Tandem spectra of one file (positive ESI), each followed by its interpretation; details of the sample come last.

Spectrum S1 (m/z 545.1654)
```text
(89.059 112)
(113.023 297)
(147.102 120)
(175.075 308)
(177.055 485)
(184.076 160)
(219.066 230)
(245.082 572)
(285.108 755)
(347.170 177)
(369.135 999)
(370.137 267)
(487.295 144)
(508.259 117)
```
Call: Fragments with one fitting formula: 147.102 C7H15O3+, 113.023 C5H5O3+, 89.059 C4H9O2+. No formula scored well. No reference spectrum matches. RT = 81 s

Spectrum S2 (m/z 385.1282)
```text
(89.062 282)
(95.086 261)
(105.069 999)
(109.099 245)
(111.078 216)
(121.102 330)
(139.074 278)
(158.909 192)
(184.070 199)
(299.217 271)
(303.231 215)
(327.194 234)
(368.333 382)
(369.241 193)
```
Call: Fragments with one fitting formula: 95.086 C7H11+. No formula scored well. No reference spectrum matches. RT = 82 s

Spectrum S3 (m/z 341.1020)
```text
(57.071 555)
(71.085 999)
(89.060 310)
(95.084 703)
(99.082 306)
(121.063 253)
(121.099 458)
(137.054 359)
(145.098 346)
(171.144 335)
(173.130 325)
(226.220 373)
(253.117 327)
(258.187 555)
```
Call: Fragments with one fitting formula: 89.060 C4H9O2+, 71.085 C5H11+. Possible markers: 89.060 (polyethylene glycol unit). No formula scored well. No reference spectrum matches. RT = 83 s

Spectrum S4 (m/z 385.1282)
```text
(81.071 95)
(89.061 68)
(97.066 123)
(99.043 83) C5H7O2+
(105.069 999) C8H9+
(107.085 63) C8H11+
(119.082 108)
(121.089 100)
(135.096 70)
(219.167 93)
(220.177 92)
(269.192 83)
(309.219 66)
(351.224 111)
```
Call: Tentative composition C21H21O7+. Confidence 0.63. RT = 85 s

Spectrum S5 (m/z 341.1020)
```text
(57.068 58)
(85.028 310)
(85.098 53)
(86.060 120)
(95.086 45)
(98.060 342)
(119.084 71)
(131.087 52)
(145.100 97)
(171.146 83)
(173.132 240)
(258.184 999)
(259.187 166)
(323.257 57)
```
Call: Tentative composition C19H17O6+. Much of the strong signal is not assigned to this ion. RT = 86 s

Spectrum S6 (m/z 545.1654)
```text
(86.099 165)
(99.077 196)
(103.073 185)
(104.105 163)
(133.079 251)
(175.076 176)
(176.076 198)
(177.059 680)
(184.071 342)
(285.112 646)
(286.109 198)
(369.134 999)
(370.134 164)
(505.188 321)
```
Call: Losses from the precursor: C6H8O6 to 369.134. No formula scored well. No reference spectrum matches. RT = 88 s

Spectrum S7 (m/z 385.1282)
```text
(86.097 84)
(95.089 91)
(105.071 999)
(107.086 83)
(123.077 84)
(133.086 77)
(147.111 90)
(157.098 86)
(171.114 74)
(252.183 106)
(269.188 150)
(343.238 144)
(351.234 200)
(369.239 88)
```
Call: Fragments with one fitting formula: 147.111 C6H15N2O2+, 133.086 C6H13O3+, 107.086 C8H11+, 86.097 C5H12N+. No formula scored well. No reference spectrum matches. RT = 89 s

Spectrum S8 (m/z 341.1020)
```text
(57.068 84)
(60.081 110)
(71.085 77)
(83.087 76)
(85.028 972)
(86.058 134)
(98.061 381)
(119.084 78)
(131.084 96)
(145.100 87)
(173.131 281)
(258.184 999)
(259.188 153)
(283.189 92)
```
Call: Tentative composition C19H17O6+. Much of the strong signal is not assigned to this ion. RT = 90 s

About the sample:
Sample origin: Homo sapiens
MS platform: 6520 Quadrupole Time-of-Flight LC/MS
Preparation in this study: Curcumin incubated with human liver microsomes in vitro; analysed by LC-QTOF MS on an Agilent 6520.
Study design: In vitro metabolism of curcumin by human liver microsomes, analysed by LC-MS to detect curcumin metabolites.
This injection: setting: in vitro incubation; material: human liver microsomes; treatment: curcumin
Title: curcumin metabolite by human liver microsomes in vitro
Tags: curcumin, metabolite
